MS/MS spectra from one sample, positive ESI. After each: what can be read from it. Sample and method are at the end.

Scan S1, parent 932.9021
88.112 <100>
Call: Ion formula probably C60H118NO5+. (p = 0.72).

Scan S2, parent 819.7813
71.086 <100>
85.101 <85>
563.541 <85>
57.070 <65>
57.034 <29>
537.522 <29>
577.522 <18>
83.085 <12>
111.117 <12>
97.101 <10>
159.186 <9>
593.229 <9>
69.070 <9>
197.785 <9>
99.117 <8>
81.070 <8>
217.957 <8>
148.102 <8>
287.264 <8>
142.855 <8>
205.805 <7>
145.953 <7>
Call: C53H103O5+; most likely C53H102O5 as [M+H]+. No structure assigned. (p = 0.77).
Annotated peaks: 577.522 C37H69O4+; 563.541 C37H71O3+; 537.522 C35H69O3+; 111.117 C8H15+; 99.117 C7H15+; 97.101 C7H13+; 85.101 C6H13+; 83.085 C6H11+; 81.070 C6H9+; 71.086 C5H11+; 69.070 C5H9+; 57.070 C4H9+; 57.034 C3H5O+

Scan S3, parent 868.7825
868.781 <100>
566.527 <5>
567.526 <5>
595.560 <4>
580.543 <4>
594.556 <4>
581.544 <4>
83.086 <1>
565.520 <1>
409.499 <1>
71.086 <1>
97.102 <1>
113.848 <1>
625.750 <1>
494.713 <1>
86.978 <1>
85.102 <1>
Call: Low-mass fragments fit 97.102 C7H13+, 85.102 C6H13+, 83.086 C6H11+, 71.086 C5H11+. Formula: undetermined. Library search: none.

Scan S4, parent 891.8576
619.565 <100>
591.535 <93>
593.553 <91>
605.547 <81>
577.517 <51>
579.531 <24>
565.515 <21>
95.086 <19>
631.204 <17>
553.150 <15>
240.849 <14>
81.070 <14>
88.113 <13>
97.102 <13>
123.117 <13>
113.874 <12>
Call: Low-mass fragments fit 123.117 C9H15+, 97.102 C7H13+, 95.086 C7H11+, 88.113 C5H14N+, 81.070 C6H9+. Formula: undetermined. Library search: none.

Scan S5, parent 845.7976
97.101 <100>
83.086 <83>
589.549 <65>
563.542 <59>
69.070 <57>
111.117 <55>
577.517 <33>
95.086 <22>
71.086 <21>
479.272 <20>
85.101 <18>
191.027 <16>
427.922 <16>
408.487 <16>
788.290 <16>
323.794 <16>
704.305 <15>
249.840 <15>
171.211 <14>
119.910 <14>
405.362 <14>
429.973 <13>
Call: Ion formula probably C55H105O5+.
Annotated peaks: 577.517 C37H69O4+; 563.542 C37H71O3+; 171.211 C12H27+; 111.117 C8H15+; 97.101 C7H13+; 95.086 C7H11+; 85.101 C6H13+; 83.086 C6H11+; 71.086 C5H11+; 69.070 C5H9+

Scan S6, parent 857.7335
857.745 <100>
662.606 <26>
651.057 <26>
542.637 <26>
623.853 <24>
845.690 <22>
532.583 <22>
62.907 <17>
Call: Ion formula probably C53H102KO5+. Another ion of the same compound would help confirm this.

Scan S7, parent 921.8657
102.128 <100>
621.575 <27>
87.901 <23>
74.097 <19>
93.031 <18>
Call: Low-mass fragments fit 102.128 C6H16N+, 74.097 C4H12N+. Formula: undetermined. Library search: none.

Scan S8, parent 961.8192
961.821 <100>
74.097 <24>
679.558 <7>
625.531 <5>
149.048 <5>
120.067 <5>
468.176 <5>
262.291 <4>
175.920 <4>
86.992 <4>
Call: Composition C61H110NaO6+; not identified further. Another ion of the same compound would help confirm this.

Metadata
Organism or sample type: Homo sapiens
Instrument: Thermo Q Exactive Orbitrap
Preparation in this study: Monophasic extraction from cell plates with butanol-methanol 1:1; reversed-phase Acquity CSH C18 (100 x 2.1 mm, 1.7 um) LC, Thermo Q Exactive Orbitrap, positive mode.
Run details: extract: butanol-methanol 1:1; strain: 22Rv1; material: prostate cancer cells; genotype: wild type control; condition: 22rv1_CTL
Study: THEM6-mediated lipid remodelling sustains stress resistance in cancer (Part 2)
